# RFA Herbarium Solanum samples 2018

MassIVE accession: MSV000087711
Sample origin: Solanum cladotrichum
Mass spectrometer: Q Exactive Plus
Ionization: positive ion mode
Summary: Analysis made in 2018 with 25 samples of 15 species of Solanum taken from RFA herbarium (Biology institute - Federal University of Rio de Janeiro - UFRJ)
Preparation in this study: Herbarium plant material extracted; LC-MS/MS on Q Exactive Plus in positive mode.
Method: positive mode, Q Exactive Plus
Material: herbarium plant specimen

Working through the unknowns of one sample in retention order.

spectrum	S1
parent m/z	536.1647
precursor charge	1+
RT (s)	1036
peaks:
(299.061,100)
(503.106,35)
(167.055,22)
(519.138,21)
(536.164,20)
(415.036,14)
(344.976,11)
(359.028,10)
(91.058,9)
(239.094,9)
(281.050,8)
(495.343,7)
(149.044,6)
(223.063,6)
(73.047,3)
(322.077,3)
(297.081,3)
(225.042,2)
Reads as siloxane background ion. (p = 0.95)

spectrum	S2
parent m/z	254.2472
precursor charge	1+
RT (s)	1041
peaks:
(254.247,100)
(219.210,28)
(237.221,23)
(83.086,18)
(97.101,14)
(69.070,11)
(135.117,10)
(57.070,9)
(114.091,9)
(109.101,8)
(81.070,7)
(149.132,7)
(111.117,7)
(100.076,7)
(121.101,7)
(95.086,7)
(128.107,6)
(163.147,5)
C16H32NO+; most likely C16H31NO as [M+H]+. No structure assigned. (p = 0.78).
Assigned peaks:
  57.070: C4H9+
  69.070: C5H9+
  81.070: C6H9+
  83.086: C6H11+
  95.086: C7H11+
  97.101: C7H13+
  100.076: C5H10NO+
  109.101: C8H13+
  111.117: C8H15+
  114.091: C6H12NO+
  121.101: C9H13+
  128.107: C7H14NO+
  135.117: C10H15+
  219.210: C16H27+ loss of H2O + NH3
  237.221: C16H29O+ loss of NH3
  254.247: precursor

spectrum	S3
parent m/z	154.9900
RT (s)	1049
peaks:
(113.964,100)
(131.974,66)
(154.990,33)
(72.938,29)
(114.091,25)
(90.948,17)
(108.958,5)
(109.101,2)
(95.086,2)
Reads as inorganic or metal-containing ion. (p = 0.80)

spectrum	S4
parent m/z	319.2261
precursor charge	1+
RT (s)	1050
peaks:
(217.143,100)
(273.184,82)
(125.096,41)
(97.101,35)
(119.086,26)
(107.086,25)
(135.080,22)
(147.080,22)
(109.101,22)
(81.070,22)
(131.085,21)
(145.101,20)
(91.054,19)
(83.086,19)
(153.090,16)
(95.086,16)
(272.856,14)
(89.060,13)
The ion is C20H31O3+. (p = 1.00).
Assigned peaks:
  81.070: C6H9+
  83.086: C6H11+
  91.054: C7H7+
  95.086: C7H11+
  97.101: C7H13+
  107.086: C8H11+
  109.101: C8H13+
  119.086: C9H11+
  125.096: C8H13O+
  131.085: C10H11+
  135.080: C9H11O+
  145.101: C11H13+
  147.080: C10H11O+
  153.090: C9H13O2+
  273.184: C18H25O2+ loss of C2H6O

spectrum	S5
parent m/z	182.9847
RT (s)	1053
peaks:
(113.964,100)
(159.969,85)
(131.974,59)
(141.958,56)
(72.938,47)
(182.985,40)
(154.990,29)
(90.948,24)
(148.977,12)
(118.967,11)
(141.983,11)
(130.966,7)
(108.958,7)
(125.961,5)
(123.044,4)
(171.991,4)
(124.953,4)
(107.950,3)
Reads as inorganic or metal-containing ion. (p = 0.80)

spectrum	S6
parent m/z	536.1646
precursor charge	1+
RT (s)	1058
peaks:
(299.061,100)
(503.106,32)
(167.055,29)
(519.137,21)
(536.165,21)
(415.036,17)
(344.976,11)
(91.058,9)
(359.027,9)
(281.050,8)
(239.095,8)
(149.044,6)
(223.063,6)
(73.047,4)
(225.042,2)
Reads as siloxane background ion. (p = 0.95)

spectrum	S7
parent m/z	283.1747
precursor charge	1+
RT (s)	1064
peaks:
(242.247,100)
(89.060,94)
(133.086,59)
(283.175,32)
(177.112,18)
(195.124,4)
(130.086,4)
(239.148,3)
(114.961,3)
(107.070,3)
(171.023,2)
[M+H]+ of C12H26O7, probably Hexaethylene glycol, OCCOCCOCCOCCOCCOCCO. (p = 0.84).
Chance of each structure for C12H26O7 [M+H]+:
  Hexaethylene glycol, OCCOCCOCCOCCOCCOCCO: 0.84
  something else: 0.16
Assigned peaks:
  89.060: C4H9O2+ from *CCOCCO
  133.086: C6H13O3+ from *CCOCCOCCO
  177.112: C8H17O4+ from *CCOCCOCCOCCO
  283.175: precursor

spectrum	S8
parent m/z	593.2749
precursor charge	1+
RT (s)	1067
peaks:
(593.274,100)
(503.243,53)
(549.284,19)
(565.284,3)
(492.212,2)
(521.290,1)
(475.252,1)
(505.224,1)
[M+H]+ of C35H36N4O5; best candidate, uncertain: C=CC1=C(C)c2cc3[nH]c(c4c5[nH]c(cc6nc(cc1n2)C(C)=C6CC)c(C)c5C(=O)OC4=O)C(CCC(=O)OCC)C3C. Likely class: Tetrapyrroles and derivatives. (p = 0.50).
Chance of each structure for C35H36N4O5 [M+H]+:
  C=CC1=C(C)c2cc3[nH]c(c4c5[nH]c(cc6nc(cc1n2)C(C)=C6CC)c(C)c5C(=O)OC4=O)C(CCC(=O)OCC)C3C: 0.50
  something else: 0.50
Assigned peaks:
  503.243: C32H31N4O2+ loss of C3H6O3
  549.284: C34H37N4O3+ loss of CO2
  593.274: precursor

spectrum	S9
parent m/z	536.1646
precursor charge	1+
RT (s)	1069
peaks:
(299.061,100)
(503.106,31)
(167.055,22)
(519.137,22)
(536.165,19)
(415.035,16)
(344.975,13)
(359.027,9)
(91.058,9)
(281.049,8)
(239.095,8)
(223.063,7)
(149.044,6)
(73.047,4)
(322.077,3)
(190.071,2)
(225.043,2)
Reads as siloxane background ion. (p = 0.95)

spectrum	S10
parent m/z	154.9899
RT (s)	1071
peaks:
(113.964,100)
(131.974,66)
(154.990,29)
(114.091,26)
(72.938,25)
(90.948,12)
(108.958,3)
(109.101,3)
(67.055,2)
Reads as inorganic or metal-containing ion. (p = 0.80)

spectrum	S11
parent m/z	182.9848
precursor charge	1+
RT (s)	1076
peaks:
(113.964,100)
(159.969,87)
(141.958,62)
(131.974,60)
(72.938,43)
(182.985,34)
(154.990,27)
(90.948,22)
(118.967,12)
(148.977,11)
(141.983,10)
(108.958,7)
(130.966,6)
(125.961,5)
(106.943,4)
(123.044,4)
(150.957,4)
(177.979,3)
Reads as inorganic or metal-containing ion. (p = 0.80)

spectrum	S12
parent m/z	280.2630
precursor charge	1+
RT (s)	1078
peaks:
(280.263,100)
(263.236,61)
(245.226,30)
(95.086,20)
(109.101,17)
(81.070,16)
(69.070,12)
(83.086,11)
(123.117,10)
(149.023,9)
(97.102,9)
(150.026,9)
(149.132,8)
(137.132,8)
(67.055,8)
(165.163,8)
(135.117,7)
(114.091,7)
C18H34NO+; most likely C18H33NO as [M+H]+. No structure assigned. (p = 0.85).
Assigned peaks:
  67.055: C5H7+
  69.070: C5H9+
  81.070: C6H9+
  83.086: C6H11+
  95.086: C7H11+
  97.102: C7H13+
  109.101: C8H13+
  114.091: C6H12NO+
  123.117: C9H15+
  135.117: C10H15+
  137.132: C10H17+
  149.132: C11H17+
  165.163: C12H21+
  245.226: C18H29+ loss of H2O + NH3
  263.236: C18H31O+ loss of NH3
  280.263: precursor

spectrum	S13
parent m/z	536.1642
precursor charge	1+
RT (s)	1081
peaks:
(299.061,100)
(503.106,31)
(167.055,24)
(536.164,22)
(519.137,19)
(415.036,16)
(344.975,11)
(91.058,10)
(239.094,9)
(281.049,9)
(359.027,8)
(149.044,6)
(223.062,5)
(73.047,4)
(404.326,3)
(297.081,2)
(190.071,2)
Reads as siloxane background ion. (p = 0.95)

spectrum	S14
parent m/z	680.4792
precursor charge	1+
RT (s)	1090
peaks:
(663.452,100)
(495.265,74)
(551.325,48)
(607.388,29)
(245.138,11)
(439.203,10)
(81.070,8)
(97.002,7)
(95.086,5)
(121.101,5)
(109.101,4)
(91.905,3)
[M+NH4]+ of C42H63O4P, probably Tris(2,4-di-tert-butylphenyl)phosphate, CC(C)(C)c1ccc(OP(=O)(Oc2ccc(C(C)(C)C)cc2C(C)(C)C)Oc2ccc(C(C)(C)C)cc2C(C)(C)C)c(C(C)(C)C)c1. (p = 0.71).
Chance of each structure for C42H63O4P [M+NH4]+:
  Tris(2,4-di-tert-butylphenyl)phosphate, CC(C)(C)c1ccc(OP(=O)(Oc2ccc(C(C)(C)C)cc2C(C)(C)C)Oc2ccc(C(C)(C)C)cc2C(C)(C)C)c(C(C)(C)C)c1: 0.71
  tris(3,5-ditert-butylphenyl) phosphate, CC(C)(C)c1cc(OP(=O)(Oc2cc(C(C)(C)C)cc(C(C)(C)C)c2)Oc2cc(C(C)(C)C)cc(C(C)(C)C)c2)cc(C(C)(C)C)c1: 0.04
  something else: 0.25
Assigned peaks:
  81.070: C6H9+
  95.086: C7H11+
  109.101: C8H13+
  121.101: C9H13+
  439.203: C26H32O4P+
  495.265: C30H40O4P+
  663.452: C42H64O4P+ loss of NH3

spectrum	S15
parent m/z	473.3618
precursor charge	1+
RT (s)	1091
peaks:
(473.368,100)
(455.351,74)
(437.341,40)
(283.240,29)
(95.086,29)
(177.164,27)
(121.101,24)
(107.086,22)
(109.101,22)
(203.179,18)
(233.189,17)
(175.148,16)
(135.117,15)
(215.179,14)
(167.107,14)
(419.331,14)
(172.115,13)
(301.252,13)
Neutral losses: H2O to 455.351, 2 H2O to 437.341, 3 H2O to 419.331. Low-mass fragments fit 167.107 C10H15O2+, 135.117 C10H15+, 121.101 C9H13+, 109.101 C8H13+, 107.086 C8H11+, 95.086 C7H11+. No formula scored well. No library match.

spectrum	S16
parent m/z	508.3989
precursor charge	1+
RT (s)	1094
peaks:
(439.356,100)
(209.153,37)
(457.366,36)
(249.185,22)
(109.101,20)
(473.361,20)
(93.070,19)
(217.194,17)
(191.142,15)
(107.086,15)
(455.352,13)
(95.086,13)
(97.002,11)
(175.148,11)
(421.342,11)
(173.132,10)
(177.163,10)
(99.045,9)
Best ion formula, uncertain: C30H54NO5+. (p = 0.84).
Assigned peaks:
  93.070: C7H9+
  95.086: C7H11+
  99.045: C5H7O2+
  107.086: C8H11+
  109.101: C8H13+
  173.132: C13H17+
  175.148: C13H19+
  177.163: C13H21+
  191.142: C13H19O+
  209.153: C13H21O2+
  217.194: C16H25+
  249.185: C16H25O2+
  455.352: C30H47O3+ loss of 2 H2O + NH3
  473.361: C30H49O4+ loss of H2O + NH3

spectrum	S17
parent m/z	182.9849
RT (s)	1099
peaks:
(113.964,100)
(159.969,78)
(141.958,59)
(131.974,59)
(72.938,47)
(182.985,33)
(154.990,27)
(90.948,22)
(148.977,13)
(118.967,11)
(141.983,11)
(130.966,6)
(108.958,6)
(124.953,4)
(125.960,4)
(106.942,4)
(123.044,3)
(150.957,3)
Reads as inorganic or metal-containing ion. (p = 0.80)

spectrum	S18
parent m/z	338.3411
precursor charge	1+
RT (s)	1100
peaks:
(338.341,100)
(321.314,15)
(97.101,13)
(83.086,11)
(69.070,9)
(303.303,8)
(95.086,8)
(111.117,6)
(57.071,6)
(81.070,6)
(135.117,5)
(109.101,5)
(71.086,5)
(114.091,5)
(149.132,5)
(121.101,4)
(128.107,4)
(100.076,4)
C22H44NO+; most likely C22H43NO as [M+H]+. No structure assigned. Likely class: Fatty Acyls. (p = 0.95).
Assigned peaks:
  57.071: C4H9+
  69.070: C5H9+
  71.086: C5H11+
  81.070: C6H9+
  83.086: C6H11+
  95.086: C7H11+
  97.101: C7H13+
  100.076: C5H10NO+
  109.101: C8H13+
  111.117: C8H15+
  114.091: C6H12NO+
  121.101: C9H13+
  128.107: C7H14NO+
  135.117: C10H15+
  149.132: C11H17+
  303.303: C22H39+ loss of H2O + NH3
  321.314: C22H41O+ loss of NH3
  338.341: precursor

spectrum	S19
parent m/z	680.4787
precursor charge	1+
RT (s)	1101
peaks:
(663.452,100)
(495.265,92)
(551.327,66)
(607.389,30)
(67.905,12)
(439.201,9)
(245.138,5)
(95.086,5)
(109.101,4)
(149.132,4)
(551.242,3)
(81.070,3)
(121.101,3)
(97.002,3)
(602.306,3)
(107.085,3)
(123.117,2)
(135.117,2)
[M+NH4]+ of C42H63O4P, probably Tris(2,4-di-tert-butylphenyl)phosphate, CC(C)(C)c1ccc(OP(=O)(Oc2ccc(C(C)(C)C)cc2C(C)(C)C)Oc2ccc(C(C)(C)C)cc2C(C)(C)C)c(C(C)(C)C)c1. (p = 0.71).
Chance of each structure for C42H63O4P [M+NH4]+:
  Tris(2,4-di-tert-butylphenyl)phosphate, CC(C)(C)c1ccc(OP(=O)(Oc2ccc(C(C)(C)C)cc2C(C)(C)C)Oc2ccc(C(C)(C)C)cc2C(C)(C)C)c(C(C)(C)C)c1: 0.71
  tris(3,5-ditert-butylphenyl) phosphate, CC(C)(C)c1cc(OP(=O)(Oc2cc(C(C)(C)C)cc(C(C)(C)C)c2)Oc2cc(C(C)(C)C)cc(C(C)(C)C)c2)cc(C(C)(C)C)c1: 0.04
  something else: 0.25
Assigned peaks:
  95.086: C7H11+
  109.101: C8H13+
  495.265: C30H40O4P+
  551.327: C34H48O4P+
  607.389: C38H56O4P+ loss of C4H11N
  663.452: C42H64O4P+ loss of NH3

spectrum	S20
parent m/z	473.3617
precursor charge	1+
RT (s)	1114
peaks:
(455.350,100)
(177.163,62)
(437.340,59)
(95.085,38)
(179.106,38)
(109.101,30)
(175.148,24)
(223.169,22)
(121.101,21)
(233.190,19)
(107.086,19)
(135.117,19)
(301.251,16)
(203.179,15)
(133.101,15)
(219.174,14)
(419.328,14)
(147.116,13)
Neutral losses: H2O to 455.350, 2 H2O to 437.340. Low-mass fragments fit 147.116 C11H15+, 135.117 C10H15+, 133.101 C10H13+, 121.101 C9H13+, 109.101 C8H13+, 107.086 C8H11+, 95.085 C7H11+. No formula scored well. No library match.

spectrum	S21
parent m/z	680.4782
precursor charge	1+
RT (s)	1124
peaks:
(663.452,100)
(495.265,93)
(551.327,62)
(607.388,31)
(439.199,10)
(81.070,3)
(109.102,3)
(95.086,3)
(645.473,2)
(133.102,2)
[M+NH4]+ of C42H63O4P, probably Tris(2,4-di-tert-butylphenyl)phosphate, CC(C)(C)c1ccc(OP(=O)(Oc2ccc(C(C)(C)C)cc2C(C)(C)C)Oc2ccc(C(C)(C)C)cc2C(C)(C)C)c(C(C)(C)C)c1. (p = 0.72).
Chance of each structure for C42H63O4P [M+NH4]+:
  Tris(2,4-di-tert-butylphenyl)phosphate, CC(C)(C)c1ccc(OP(=O)(Oc2ccc(C(C)(C)C)cc2C(C)(C)C)Oc2ccc(C(C)(C)C)cc2C(C)(C)C)c(C(C)(C)C)c1: 0.72
  tris(3,5-ditert-butylphenyl) phosphate, CC(C)(C)c1cc(OP(=O)(Oc2cc(C(C)(C)C)cc(C(C)(C)C)c2)Oc2cc(C(C)(C)C)cc(C(C)(C)C)c2)cc(C(C)(C)C)c1: 0.04
  something else: 0.24
Assigned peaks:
  495.265: C30H40O4P+
  551.327: C34H48O4P+
  607.388: C38H56O4P+ loss of C4H11N
  663.452: C42H64O4P+ loss of NH3

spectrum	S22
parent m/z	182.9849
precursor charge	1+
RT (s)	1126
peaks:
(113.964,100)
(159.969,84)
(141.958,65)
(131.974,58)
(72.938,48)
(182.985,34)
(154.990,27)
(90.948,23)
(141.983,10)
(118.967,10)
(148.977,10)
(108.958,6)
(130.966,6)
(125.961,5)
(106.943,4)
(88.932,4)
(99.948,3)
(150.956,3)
Reads as inorganic or metal-containing ion. (p = 0.80)

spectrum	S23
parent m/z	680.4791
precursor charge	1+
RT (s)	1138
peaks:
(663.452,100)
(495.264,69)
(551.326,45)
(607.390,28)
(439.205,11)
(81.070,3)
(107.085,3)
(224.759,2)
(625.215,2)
[M+NH4]+ of C42H63O4P, probably Tris(2,4-di-tert-butylphenyl)phosphate, CC(C)(C)c1ccc(OP(=O)(Oc2ccc(C(C)(C)C)cc2C(C)(C)C)Oc2ccc(C(C)(C)C)cc2C(C)(C)C)c(C(C)(C)C)c1. (p = 0.73).
Chance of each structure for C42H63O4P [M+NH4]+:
  Tris(2,4-di-tert-butylphenyl)phosphate, CC(C)(C)c1ccc(OP(=O)(Oc2ccc(C(C)(C)C)cc2C(C)(C)C)Oc2ccc(C(C)(C)C)cc2C(C)(C)C)c(C(C)(C)C)c1: 0.73
  tris(3,5-ditert-butylphenyl) phosphate, CC(C)(C)c1cc(OP(=O)(Oc2cc(C(C)(C)C)cc(C(C)(C)C)c2)Oc2cc(C(C)(C)C)cc(C(C)(C)C)c2)cc(C(C)(C)C)c1: 0.04
  something else: 0.23
Assigned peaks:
  495.264: C30H40O4P+
  551.326: C34H48O4P+
  607.390: C38H56O4P+ loss of C4H11N
  663.452: C42H64O4P+ loss of NH3

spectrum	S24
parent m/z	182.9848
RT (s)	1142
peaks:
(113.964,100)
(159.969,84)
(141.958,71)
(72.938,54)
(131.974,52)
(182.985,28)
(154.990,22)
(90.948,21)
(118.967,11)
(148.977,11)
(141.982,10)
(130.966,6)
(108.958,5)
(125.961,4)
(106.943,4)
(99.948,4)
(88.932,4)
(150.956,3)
Reads as inorganic or metal-containing ion. (p = 0.80)

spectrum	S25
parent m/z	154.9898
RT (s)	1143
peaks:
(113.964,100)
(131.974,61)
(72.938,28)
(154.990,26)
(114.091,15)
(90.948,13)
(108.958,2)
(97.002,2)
Reads as inorganic or metal-containing ion. (p = 0.80)
